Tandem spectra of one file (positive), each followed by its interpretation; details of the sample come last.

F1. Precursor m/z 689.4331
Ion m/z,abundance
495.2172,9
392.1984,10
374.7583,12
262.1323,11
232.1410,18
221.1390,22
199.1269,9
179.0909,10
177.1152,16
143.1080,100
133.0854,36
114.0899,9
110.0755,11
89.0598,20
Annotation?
Ion formula probably C32H65O15+. Another ion of the same compound would help confirm this. It comes off at 272 s.

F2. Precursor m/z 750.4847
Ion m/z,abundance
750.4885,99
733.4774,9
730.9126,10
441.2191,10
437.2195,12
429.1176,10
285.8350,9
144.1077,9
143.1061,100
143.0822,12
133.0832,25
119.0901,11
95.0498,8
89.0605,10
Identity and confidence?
C34H72NO16+; most likely C34H68O16 as [M+NH4]+. No structure assigned. This scan alone may not settle the call. It comes off at 273 s.
Chance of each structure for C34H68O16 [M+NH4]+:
- CCCCCC(=O)OCCOCCOCCOCCOCCOCCOCCOCCOCCOCCOCCOCCOCCOCCO (in silico) (13%)
- not listed (87%)
Fragment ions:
- 89.0605 = C4H9O2+
- 95.0498 = C6H7O+
- 143.1061 = C8H15O2+
- 750.4885 = precursor

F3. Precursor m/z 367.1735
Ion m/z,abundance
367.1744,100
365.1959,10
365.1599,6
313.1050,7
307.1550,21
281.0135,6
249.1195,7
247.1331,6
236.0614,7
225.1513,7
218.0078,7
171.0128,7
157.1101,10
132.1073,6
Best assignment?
Ion formula probably C17H28NaO7+. This scan alone may not settle the call. It comes off at 272 s.

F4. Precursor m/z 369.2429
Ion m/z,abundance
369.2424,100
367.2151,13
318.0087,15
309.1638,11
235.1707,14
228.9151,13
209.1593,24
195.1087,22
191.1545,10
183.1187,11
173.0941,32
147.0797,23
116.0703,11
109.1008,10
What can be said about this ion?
Ion formula probably C24H33O3+. It comes off at 289 s.

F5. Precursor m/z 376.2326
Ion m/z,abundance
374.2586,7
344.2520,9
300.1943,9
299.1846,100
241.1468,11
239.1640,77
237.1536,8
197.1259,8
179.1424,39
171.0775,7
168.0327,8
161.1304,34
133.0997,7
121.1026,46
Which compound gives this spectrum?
C18H34NO7+; most likely C18H30O7 as [M+NH4]+. No structure assigned. This scan alone may not settle the call. It comes off at 286 s.
Fragment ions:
- 179.1424 = C12H19O+
- 239.1640 = C14H23O3+
- 241.1468 = C16H19NO+•
- 299.1846 = C16H27O5+ loss of C2H7NO2

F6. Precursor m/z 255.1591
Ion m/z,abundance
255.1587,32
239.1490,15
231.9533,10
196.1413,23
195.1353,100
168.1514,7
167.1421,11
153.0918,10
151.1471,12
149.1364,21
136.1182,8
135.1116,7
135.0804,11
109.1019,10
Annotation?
Ion formula probably C14H23O4+. This scan alone may not settle the call. Much of the strong signal is not assigned to this ion. It comes off at 275 s.

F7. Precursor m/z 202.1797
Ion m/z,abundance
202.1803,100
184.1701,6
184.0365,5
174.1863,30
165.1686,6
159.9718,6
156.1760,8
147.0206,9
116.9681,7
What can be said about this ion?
Ion formula C11H24NO2+; adduct and structure open. This scan alone may not settle the call. It comes off at 270 s.

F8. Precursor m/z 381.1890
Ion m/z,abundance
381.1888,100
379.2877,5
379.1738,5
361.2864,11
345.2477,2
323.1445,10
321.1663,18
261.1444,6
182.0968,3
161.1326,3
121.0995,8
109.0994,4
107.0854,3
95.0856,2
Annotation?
Losses from the precursor: C2H4O2 to 321.1663. Fragments with one fitting formula: 161.1326 C12H17+, 107.0854 C8H11+, 95.0856 C7H11+. No confident formula. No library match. It comes off at 286 s.

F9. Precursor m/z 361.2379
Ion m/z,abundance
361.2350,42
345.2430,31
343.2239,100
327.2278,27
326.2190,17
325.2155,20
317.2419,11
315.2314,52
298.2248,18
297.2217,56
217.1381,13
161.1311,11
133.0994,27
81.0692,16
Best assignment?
C22H33O4+; most likely C22H32O4 as [M+H]+. No structure assigned. It comes off at 287 s.
Chance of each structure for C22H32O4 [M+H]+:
- CC(C(=O)O)C1CCC2C3CCC4CC5CCC4(C)C3(O5)C(=O)CC12C (15%)
- CCC1CC23OC(=O)C4(OC4C(C)CC(C)CCCC2(C)C=C1C)C3=O (9%)
- not listed (76%)
Fragment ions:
- 81.0692 = C6H9+
- 297.2217 = C21H29O+ loss of CH2O2 + H2O
- 315.2314 = C21H31O2+ loss of CH2O2
- 325.2155 = C22H29O2+ loss of 2 H2O
- 343.2239 = C22H31O3+ loss of H2O
- 361.2350 = precursor

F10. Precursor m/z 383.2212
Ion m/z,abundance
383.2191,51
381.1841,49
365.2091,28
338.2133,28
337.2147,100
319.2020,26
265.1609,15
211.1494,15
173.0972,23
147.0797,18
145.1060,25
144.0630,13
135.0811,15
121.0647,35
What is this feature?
Ion formula probably C24H31O4+. This scan alone may not settle the call. It comes off at 279 s.

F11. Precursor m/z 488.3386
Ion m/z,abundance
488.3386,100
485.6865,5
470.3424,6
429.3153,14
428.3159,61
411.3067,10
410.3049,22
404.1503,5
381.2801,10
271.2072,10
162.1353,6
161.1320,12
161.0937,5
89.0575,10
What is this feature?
Ion formula probably C29H46NO5+. It comes off at 276 s.
Fragment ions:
- 161.1320 = C12H17+
- 381.2801 = C26H37O2+
- 410.3049 = C27H40NO2+ loss of C2H6O3
- 428.3159 = C27H42NO3+ loss of C2H4O2
- 488.3386 = precursor

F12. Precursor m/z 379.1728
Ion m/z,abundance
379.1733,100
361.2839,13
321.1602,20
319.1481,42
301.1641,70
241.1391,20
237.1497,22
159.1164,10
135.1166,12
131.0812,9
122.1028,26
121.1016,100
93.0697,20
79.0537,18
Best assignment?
Ion formula probably C20H27O7+. This scan alone may not settle the call. It comes off at 283 s.

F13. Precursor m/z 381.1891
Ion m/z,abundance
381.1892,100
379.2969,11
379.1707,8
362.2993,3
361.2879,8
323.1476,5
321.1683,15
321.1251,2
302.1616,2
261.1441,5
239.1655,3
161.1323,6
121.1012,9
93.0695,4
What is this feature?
Ion formula probably C18H30NaO7+. This scan alone may not settle the call. It comes off at 285 s.

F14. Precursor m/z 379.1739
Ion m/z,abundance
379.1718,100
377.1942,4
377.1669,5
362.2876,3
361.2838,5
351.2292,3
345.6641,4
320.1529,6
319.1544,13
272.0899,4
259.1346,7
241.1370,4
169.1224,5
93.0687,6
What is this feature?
Ion formula C18H28NaO7+; adduct and structure open. This scan alone may not settle the call. It comes off at 277 s.

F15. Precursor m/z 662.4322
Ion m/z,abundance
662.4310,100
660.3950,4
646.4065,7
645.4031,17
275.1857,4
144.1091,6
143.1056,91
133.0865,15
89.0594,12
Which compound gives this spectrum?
[M+NH4]+ of C30H60O14; best candidate, uncertain: CCCCCC(=O)OCCOCCOCCOCCOCCOCCOCCOCCOCCOCCOCCOCCO. Likely class: Fatty Acyls. It comes off at 270 s.
Chance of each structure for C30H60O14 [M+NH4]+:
- CCCCCC(=O)OCCOCCOCCOCCOCCOCCOCCOCCOCCOCCOCCOCCO (68%)
- not listed (32%)
Fragment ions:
- 89.0594 = C4H9O2+
- 143.1056 = C8H15O2+
- 275.1857 = C14H27O5+
- 645.4031 = C30H61O14+ loss of NH3
- 662.4310 = precursor

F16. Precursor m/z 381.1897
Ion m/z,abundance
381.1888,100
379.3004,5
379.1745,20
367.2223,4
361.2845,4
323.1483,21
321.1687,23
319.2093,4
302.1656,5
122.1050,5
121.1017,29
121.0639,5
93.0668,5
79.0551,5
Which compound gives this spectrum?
Ion formula probably C18H30NaO7+. This scan alone may not settle the call. It comes off at 284 s.

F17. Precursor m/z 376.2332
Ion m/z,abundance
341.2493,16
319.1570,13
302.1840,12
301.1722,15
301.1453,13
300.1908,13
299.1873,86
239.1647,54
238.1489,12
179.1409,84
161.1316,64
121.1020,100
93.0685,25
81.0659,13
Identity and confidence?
Ion formula C18H34NO7+; adduct and structure open. This scan alone may not settle the call. It comes off at 285 s.

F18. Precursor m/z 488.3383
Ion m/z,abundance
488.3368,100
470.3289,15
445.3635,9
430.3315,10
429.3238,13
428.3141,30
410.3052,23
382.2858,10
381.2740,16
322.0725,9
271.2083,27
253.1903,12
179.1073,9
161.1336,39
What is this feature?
Ion formula probably C29H46NO5+. This scan alone may not settle the call. It comes off at 275 s.

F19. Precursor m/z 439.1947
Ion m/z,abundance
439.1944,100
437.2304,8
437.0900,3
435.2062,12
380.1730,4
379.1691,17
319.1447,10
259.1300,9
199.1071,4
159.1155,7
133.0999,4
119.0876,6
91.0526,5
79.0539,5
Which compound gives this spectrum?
Ion formula probably C20H32NaO9+. This scan alone may not settle the call. It comes off at 280 s.

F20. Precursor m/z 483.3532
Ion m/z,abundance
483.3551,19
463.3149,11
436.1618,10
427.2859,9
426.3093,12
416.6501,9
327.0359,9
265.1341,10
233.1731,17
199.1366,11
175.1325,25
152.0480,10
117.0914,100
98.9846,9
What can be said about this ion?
[M+H]+ of C24H50O9, probably PPG (8), CC(O)COC(C)COC(C)COC(C)COC(C)COC(C)COC(C)COC(C)CO. It comes off at 270 s.
Chance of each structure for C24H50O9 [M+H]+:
- PPG (8), CC(O)COC(C)COC(C)COC(C)COC(C)COC(C)COC(C)COC(C)CO (83%)
- CC(O)COC(C)COC(C)COC(C)COCC(C)OCC(C)OCC(C)OCC(C)O (5%)
- not listed (12%)
Fragment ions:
- 117.0914 = C6H13O2+
- 175.1325 = C9H19O3+
- 233.1731 = C12H25O4+
- 483.3551 = precursor

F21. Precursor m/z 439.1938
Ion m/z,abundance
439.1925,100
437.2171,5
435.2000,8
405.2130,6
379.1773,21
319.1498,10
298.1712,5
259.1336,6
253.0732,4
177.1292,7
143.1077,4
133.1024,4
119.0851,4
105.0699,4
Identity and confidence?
Ion formula probably C20H32NaO9+. This scan alone may not settle the call. It comes off at 279 s.

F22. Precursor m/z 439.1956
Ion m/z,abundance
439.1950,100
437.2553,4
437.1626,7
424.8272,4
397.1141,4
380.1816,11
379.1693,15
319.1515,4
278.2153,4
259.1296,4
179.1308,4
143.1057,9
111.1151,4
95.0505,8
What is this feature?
Ion formula probably C20H32NaO9+. This scan alone may not settle the call. It comes off at 278 s.

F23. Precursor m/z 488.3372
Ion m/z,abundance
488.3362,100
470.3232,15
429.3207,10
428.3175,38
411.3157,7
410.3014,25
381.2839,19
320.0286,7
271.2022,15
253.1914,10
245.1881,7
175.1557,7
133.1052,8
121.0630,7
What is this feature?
Ion formula probably C29H46NO5+. It comes off at 274 s.

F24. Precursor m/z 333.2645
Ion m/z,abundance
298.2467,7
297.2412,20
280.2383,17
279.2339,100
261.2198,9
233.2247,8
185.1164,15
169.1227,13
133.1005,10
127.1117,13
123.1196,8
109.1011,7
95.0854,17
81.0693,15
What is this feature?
C18H37O5+; most likely C18H36O5 as [M+H]+. No structure assigned. It comes off at 293 s.

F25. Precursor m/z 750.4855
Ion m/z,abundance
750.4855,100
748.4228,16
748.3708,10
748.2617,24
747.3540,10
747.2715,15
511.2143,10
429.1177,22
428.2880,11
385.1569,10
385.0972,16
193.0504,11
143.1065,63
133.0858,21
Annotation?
Ion formula probably C34H72NO16+. This scan alone may not settle the call. It comes off at 275 s.

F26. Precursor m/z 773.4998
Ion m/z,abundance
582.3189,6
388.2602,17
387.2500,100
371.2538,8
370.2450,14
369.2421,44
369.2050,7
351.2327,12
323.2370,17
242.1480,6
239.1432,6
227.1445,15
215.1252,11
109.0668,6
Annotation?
Ion formula probably C48H69O8+. It comes off at 293 s.
Fragment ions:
- 239.1432 = C17H19O+
- 323.2370 = C23H31O+
- 351.2327 = C24H31O2+
- 369.2050 = C23H29O4+
- 369.2421 = C24H33O3+
- 387.2500 = C24H35O4+
- 388.2602 = C24H36O4+•

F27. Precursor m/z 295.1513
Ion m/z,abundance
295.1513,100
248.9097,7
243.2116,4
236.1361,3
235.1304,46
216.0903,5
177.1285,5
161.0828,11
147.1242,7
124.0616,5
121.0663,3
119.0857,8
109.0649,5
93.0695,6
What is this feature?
Ion formula probably C14H24NaO5+. It comes off at 277 s.
Fragment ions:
- 93.0695 = C7H9+
- 109.0649 = C7H9O+
- 119.0857 = C9H11+
- 235.1304 = C12H20NaO3+ loss of C2H4O2
- 295.1513 = precursor

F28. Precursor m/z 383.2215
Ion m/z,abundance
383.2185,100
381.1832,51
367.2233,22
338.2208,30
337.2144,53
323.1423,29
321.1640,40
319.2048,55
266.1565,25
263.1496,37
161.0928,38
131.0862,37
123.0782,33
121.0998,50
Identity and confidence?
Ion formula probably C24H31O4+. It comes off at 281 s.

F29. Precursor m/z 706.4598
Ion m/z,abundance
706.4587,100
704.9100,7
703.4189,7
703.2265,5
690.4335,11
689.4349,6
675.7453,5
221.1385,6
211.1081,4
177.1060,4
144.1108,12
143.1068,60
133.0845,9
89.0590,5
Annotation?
Ion formula probably C32H68NO15+. This scan alone may not settle the call. It comes off at 273 s.
Fragment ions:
- 89.0590 = C4H9O2+
- 143.1068 = C8H15O2+
- 221.1385 = C10H21O5+
- 706.4587 = precursor

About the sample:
Source: Homo sapiens
MS platform: maXis
Study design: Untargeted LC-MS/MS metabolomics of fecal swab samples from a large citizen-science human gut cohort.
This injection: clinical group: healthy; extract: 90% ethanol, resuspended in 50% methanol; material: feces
Study: AmericanGut3K dataset
